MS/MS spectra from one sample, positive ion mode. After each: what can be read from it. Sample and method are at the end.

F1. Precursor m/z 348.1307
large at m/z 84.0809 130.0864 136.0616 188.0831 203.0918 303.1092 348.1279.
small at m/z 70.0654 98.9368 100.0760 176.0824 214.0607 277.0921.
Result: Losses from the precursor: CH3NO to 303.1092. By mass alone: 136.0616 C5H6N5+, 130.0864 C6H12NO2+, 100.0760 C5H10NO+, 84.0809 C5H10N+, 70.0654 C4H8N+. Ranked ion formulas (unconfirmed): C15H18N5O5+ 0.21. It comes off at 0.4 min.

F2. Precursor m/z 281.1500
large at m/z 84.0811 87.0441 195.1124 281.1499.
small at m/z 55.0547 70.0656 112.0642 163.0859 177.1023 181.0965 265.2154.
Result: Ion formula probably C14H21N2O4+. This scan alone may not settle the call. Estimated probability 0.89. It comes off at 0.5 min.
Candidates, with the chance of each: C[N+](C)(C)CC(=O)NC(Cc1ccc(O)cc1)C(=O)O as [M]+ (0.30); Val-Tyr, CC(C)C(N)C(=O)NC(Cc1ccc(O)cc1)C(=O)O as [M+H]+ (0.08); none of these (0.62)
Peak formulas, by exact mass: 281.1499 = C14H21N2O4+ (precursor); 195.1124 = C10H15N2O2+ (loss of C4H6O2); 181.0965 = C9H13N2O2+ (loss of C5H8O2); 177.1023 = C10H13N2O+ (loss of C4H8O3); 163.0859 = C9H11N2O+ (loss of C5H10O3); 87.0441 = C4H7O2+ (loss of C10H14N2O2); 84.0811 = C5H10N+ (loss of C9H11NO4); 70.0656 = C4H8N+; 55.0547 = C4H7+

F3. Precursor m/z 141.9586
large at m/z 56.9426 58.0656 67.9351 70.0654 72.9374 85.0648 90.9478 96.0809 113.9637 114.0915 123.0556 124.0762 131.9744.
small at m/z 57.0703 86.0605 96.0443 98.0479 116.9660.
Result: Reads as inorganic or metal-containing ion. Estimated probability 0.80. It comes off at 0.5 min.

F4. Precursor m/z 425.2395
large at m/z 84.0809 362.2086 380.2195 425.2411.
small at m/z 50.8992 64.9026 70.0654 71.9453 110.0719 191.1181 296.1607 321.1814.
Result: Ion formula C20H33N4O6+; adduct and structure open. Class: Carboxylic acids and derivatives. This scan alone may not settle the call. Estimated probability 0.90. It comes off at 0.5 min.
Peak formulas, by exact mass: 425.2411 = C20H33N4O6+ (precursor); 380.2195 = C19H30N3O5+ (loss of CH3NO); 362.2086 = C19H28N3O4+ (loss of CH5NO2); 321.1814 = C17H25N2O4+ (loss of C3H8N2O2); 296.1607 = C14H22N3O4+ (loss of C6H11NO2); 191.1181 = C11H15N2O+; 110.0719 = C5H8N3+; 84.0809 = C5H10N+; 70.0654 = C4H8N+

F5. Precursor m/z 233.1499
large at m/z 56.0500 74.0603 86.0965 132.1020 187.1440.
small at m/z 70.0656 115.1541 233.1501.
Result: Ion C10H21N2O4+, likely [M+H]+ of C10H20N2O4; structure open. Class: Carboxylic acids and derivatives. Estimated probability 0.99. It comes off at 0.6 min.
Candidates for C10H20N2O4 [M+H]+, with the chance of each: Threonylleucine, CC(C)CC(NC(=O)C(N)C(C)O)C(=O)O (0.30); Thr-Ile, CCC(C)C(NC(=O)C(N)C(C)O)C(=O)O (0.10); none of these (0.60)
Peak formulas, by exact mass: 233.1501 = C10H21N2O4+ (precursor); 187.1440 = C9H19N2O2+ (loss of CH2O2); 132.1020 = C6H14NO2+ (loss of C4H7NO2); 86.0965 = C5H12N+ (loss of C5H9NO4); 74.0603 = C3H8NO+ (loss of C7H13NO3); 70.0656 = C4H8N+ (loss of C6H13NO4); 56.0500 = C3H6N+ (loss of C7H15NO4)

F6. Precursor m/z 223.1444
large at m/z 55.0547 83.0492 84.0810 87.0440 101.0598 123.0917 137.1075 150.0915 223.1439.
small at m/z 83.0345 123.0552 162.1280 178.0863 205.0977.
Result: Ion formula probably C12H19N2O2+. This scan alone may not settle the call. Estimated probability 0.80. It comes off at 0.5 min.
Peak formulas, by exact mass: 223.1439 = C12H19N2O2+ (precursor); 178.0863 = C10H12NO2+ (loss of C2H7N); 162.1280 = C11H16N+ (loss of CH3NO2); 150.0915 = C9H12NO+ (loss of C3H7NO); 137.1075 = C8H13N2+ (loss of C4H6O2); 123.0917 = C7H11N2+ (loss of C5H8O2); 123.0552 = C6H7N2O+ (loss of C6H12O); 101.0598 = C5H9O2+ (loss of C7H10N2); 87.0440 = C4H7O2+ (loss of C8H12N2); 84.0810 = C5H10N+ (loss of C7H9NO2); 83.0492 = C5H7O+ (loss of C7H12N2O); 55.0547 = C4H7+ (loss of C8H12N2O2)

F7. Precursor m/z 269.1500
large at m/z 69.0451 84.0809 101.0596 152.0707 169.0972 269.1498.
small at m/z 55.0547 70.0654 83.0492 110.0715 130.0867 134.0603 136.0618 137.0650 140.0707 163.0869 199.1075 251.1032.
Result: By mass alone: 169.0972 C8H13N2O2+, 152.0707 C8H10NO2+, 140.0707 C7H10NO2+, 136.0618 C5H6N5+, 130.0867 C6H12NO2+, 110.0715 C5H8N3+, 101.0596 C5H9O2+, 84.0809 C5H10N+, 83.0492 C5H7O+, 70.0654 C4H8N+, 69.0451 C3H5N2+, 55.0547 C4H7+. Ranked ion formulas (unconfirmed): C13H21N2O4+ 0.13. It comes off at 0.5 min.

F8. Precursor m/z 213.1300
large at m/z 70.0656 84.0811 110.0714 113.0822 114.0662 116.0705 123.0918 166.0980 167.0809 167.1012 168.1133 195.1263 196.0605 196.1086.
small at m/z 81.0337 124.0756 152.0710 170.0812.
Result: By mass alone: 81.0337 C5H5O+. It comes off at 0.4 min.

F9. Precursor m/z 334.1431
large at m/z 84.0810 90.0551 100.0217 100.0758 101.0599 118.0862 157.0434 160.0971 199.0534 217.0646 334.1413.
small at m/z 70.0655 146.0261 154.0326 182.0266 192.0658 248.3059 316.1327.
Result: Ranked ion formulas (unconfirmed): C13H24N3O5S+ 0.57. Top candidate: [M+H]+ of C13H23N3O5S. If C13H24N3O5S+: fragments: 316.1327 C13H22N3O4S+, 217.0646 C8H13N2O3S+, 199.0534 C8H11N2O2S+, 192.0658 C10H10NO3+, 182.0266 C8H8NO2S+, 160.0971 C7H14NO3+, 157.0434 C6H9N2OS+, 154.0326 C7H8NOS+, 118.0862 C5H12NO2+, 101.0599 C5H9O2+, 100.0758 C5H10NO+, 100.0217 C4H6NS+, 90.0551 C3H8NO2+, 84.0810 C5H10N+, 70.0655 C4H8N+. It comes off at 0.5 min.

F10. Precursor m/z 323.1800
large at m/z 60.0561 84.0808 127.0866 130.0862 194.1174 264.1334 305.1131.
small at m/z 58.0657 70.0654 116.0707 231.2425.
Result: By mass alone: 130.0862 C6H12NO2+, 127.0866 C6H11N2O+, 116.0707 C5H10NO2+, 84.0808 C5H10N+, 70.0654 C4H8N+, 58.0657 C3H8N+. It comes off at 0.4 min.

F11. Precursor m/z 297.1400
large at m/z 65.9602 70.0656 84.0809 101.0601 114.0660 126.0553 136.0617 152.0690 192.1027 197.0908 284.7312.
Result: By mass alone: 136.0617 C5H6N5+, 126.0553 C6H8NO2+, 114.0660 C4H8N3O+, 84.0809 C5H10N+, 70.0656 C4H8N+. It comes off at 0.5 min.

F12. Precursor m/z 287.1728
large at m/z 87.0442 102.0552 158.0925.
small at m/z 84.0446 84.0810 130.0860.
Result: By mass alone: 158.0925 C6H12N3O2+, 102.0552 C4H8NO2+, 87.0442 C4H7O2+, 84.0446 C4H6NO+. It comes off at 0.6 min.

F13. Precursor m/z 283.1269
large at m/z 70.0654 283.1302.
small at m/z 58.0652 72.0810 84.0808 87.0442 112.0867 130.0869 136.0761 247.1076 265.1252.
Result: By mass alone: 130.0869 C6H12NO2+, 112.0867 C5H10N3+, 87.0442 C4H7O2+, 84.0808 C5H10N+, 72.0810 C4H10N+, 70.0654 C4H8N+, 58.0652 C3H8N+. It comes off at 0.5 min.

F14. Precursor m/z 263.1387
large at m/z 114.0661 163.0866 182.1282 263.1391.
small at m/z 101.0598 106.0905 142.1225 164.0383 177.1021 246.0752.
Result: Ion formula probably C14H19N2O3+. This ion alone may not settle the call. It comes off at 0.6 min.

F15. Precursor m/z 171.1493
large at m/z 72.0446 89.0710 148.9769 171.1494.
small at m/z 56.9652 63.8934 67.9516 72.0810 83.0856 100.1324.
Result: Ion C9H19N2O+, likely [M+H]+ of C9H18N2O; structure open. Estimated probability 0.88. It comes off at 0.6 min.
Candidates for C9H18N2O [M+H]+, with the chance of each: 3-Cyclohexyl-1,1-dimethylurea, CN(C)C(=O)NC1CCCCC1 (0.27); none of these (0.73)
Peak formulas, by exact mass: 171.1494 = C9H19N2O+ (precursor); 89.0710 = C3H9N2O+ (loss of C6H10); 83.0856 = C6H11+ (loss of C3H8N2O); 72.0810 = C4H10N+ (loss of C5H9NO); 72.0446 = C3H6NO+ (loss of C6H13N)

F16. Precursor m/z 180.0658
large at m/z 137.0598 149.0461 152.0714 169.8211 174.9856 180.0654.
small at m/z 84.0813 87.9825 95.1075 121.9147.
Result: Ion formula C9H10NO3+; adduct and structure open. This scan alone may not settle the call. It comes off at 0.6 min.

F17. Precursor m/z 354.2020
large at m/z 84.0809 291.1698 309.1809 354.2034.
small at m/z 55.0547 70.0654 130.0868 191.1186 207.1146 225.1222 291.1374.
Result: Ion formula probably C17H28N3O5+. Estimated probability 0.64. It comes off at 0.5 min.
Peak formulas, by exact mass: 354.2034 = C17H28N3O5+ (precursor); 309.1809 = C16H25N2O4+ (loss of CH3NO); 291.1698 = C16H23N2O3+ (loss of CH5NO2); 191.1186 = C11H15N2O+ (loss of C6H13NO4); 130.0868 = C6H12NO2+; 84.0809 = C5H10N+; 70.0654 = C4H8N+; 55.0547 = C4H7+

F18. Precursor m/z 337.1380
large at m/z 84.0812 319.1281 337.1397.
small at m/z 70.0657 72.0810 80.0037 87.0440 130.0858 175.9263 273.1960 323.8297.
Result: Losses from the precursor: H2O to 319.1281. Ranked ion formulas (unconfirmed): C16H21N2O6+ 0.64. Top candidate: [M+H]+ of C16H20N2O6. If C16H21N2O6+: assigned ions: 319.1281 C16H19N2O5+, 130.0858 C6H12NO2+, 87.0440 C4H7O2+, 84.0812 C5H10N+, 72.0810 C4H10N+, 70.0657 C4H8N+. It comes off at 0.4 min.

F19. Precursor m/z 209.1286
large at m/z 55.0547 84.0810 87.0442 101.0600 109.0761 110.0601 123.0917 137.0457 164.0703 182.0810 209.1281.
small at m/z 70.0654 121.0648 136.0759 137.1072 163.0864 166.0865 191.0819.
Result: Ion formula probably C11H17N2O2+. Estimated probability 0.78. It comes off at 0.4 min.
Peak formulas, by exact mass: 209.1281 = C11H17N2O2+ (precursor); 166.0865 = C9H12NO2+ (loss of C2H5N); 164.0703 = C9H10NO2+ (loss of C2H7N); 163.0864 = C9H11N2O+ (loss of C2H6O); 137.1072 = C8H13N2+ (loss of C3H4O2); 136.0759 = C8H10NO+ (loss of C3H7NO); 123.0917 = C7H11N2+ (loss of C4H6O2); 121.0648 = C8H9O+ (loss of C3H8N2O); 110.0601 = C6H8NO+ (loss of C5H9NO); 109.0761 = C6H9N2+ (loss of C5H8O2); 101.0600 = C5H9O2+ (loss of C6H8N2); 87.0442 = C4H7O2+ (loss of C7H10N2); 84.0810 = C5H10N+ (loss of C6H7NO2); 70.0654 = C4H8N+ (loss of C7H9NO2); 55.0547 = C4H7+ (loss of C7H10N2O2)

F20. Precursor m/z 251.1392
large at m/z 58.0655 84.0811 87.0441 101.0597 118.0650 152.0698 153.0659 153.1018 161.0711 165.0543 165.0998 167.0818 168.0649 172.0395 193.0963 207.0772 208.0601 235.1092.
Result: Ion formula probably C13H19N2O3+. This ion alone may not settle the call. Estimated probability 0.85. It comes off at 0.5 min.
Peak formulas, by exact mass: 207.0772 = C10H11N2O3+ (loss of C3H8); 193.0963 = C10H13N2O2+ (loss of C3H6O); 168.0649 = C8H10NO3+ (loss of C5H9N); 167.0818 = C8H11N2O2+ (loss of C5H8O); 165.0543 = C9H9O3+ (loss of C4H10N2); 161.0711 = C9H9N2O+ (loss of C4H10O2); 153.1018 = C8H13N2O+ (loss of C5H6O2); 153.0659 = C7H9N2O2+ (loss of C6H10O); 152.0698 = C8H10NO2+ (loss of C5H9NO); 118.0650 = C8H8N+ (loss of C5H11NO3); 101.0597 = C5H9O2+ (loss of C8H10N2O); 87.0441 = C4H7O2+ (loss of C9H12N2O); 84.0811 = C5H10N+ (loss of C8H9NO3); 58.0655 = C3H8N+ (loss of C10H11NO3)

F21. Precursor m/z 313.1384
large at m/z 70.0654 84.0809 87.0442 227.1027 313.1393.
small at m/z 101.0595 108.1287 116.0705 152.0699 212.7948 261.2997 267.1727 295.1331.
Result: Ion formula probably C14H21N2O6+. Estimated probability 0.64. It comes off at 0.4 min.
Peak formulas, by exact mass: 313.1393 = C14H21N2O6+ (precursor); 227.1027 = C10H15N2O4+ (loss of C4H6O2); 152.0699 = C8H10NO2+ (loss of C6H11NO4); 116.0705 = C5H10NO2+ (loss of C9H11NO4); 101.0595 = C5H9O2+; 87.0442 = C4H7O2+; 84.0809 = C5H10N+; 70.0654 = C4H8N+

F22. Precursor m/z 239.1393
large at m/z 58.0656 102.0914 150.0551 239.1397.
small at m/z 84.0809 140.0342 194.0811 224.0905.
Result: Ion C12H19N2O3+, likely [M+H]+ of C12H18N2O3; structure open. This scan alone may not settle the call. Estimated probability 0.82. It comes off at 0.4 min.
Peak formulas, by exact mass: 239.1397 = C12H19N2O3+ (precursor); 194.0811 = C10H12NO3+ (loss of C2H7N); 150.0551 = C8H8NO2+ (loss of C4H11NO); 140.0342 = C6H6NO3+ (loss of C6H13N); 102.0914 = C5H12NO+ (loss of C7H7NO2); 84.0809 = C5H10N+ (loss of C7H9NO3); 58.0656 = C3H8N+ (loss of C9H11NO3)

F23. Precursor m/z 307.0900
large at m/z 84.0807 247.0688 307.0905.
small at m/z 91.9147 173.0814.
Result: Ion formula probably C12H16N2NaO6+. Estimated probability 0.72. It comes off at 0.6 min.
Peak formulas, by exact mass: 307.0905 = C12H16N2NaO6+ (precursor); 247.0688 = C10H12N2NaO4+ (loss of C2H4O2); 173.0814 = C8H13O4+ (loss of C4H3N2NaO2); 84.0807 = C5H10N+

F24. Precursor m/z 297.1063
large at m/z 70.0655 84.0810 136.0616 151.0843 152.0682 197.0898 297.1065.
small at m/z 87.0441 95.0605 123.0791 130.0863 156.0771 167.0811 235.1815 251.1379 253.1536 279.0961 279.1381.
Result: Ion C11H18N2NaO6+, likely [M+Na]+ of C11H18N2O6; structure open. Estimated probability 0.90. It comes off at 0.4 min.
Peak formulas, by exact mass: 297.1065 = C11H18N2NaO6+ (precursor); 279.0961 = C11H16N2NaO5+ (loss of H2O); 197.0898 = C7H14N2NaO3+ (loss of C4H4O3); 167.0811 = C8H11N2O2+ (loss of C3H7NaO4); 152.0682 = C6H11NNaO2+ (loss of C5H7NO4); 151.0843 = C6H12N2NaO+ (loss of C5H6O5); 130.0863 = C6H12NO2+ (loss of C5H6NNaO4); 123.0791 = C6H12NaO+ (loss of C5H6N2O5); 95.0605 = C5H7N2+; 87.0441 = C4H7O2+; 84.0810 = C5H10N+; 70.0655 = C4H8N+

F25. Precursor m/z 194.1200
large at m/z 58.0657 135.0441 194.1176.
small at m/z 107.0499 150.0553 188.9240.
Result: Ion C11H16NO2+, likely [M+H]+ of C11H15NO2; structure open. Estimated probability 0.90. It comes off at 0.6 min.
Candidates for C11H15NO2 [M+H]+, with the chance of each: Butyl 4-aminobenzoate, CCCCOC(=O)c1ccc(N)cc1 (0.30); pentyl pyridine-4-carboxylate, CCCCCOC(=O)c1ccncc1 (0.07); none of these (0.63)
Peak formulas, by exact mass: 194.1176 = C11H16NO2+ (precursor); 150.0553 = C8H8NO2+ (loss of C3H8); 135.0441 = C8H7O2+ (loss of C3H9N); 107.0499 = C7H7O+ (loss of C4H9NO); 58.0657 = C3H8N+ (loss of C8H8O2)

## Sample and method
Species: Mus musculus
Mass spectrometer: Q Exactive
Preparation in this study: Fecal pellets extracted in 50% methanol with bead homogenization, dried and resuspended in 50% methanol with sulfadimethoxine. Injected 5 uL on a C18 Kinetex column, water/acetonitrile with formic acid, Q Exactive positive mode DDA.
Strain: C57BL/6N
Latitude and longitude as deposited: 40.10 N, 107.25 W
Method: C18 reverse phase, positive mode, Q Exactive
Treatment: vehicle (borate-buffered saline)
Time: day 62
Material: feces
Setting: normal light:dark cycle
Social defeat: SD
Project: ONR Primary - Stool
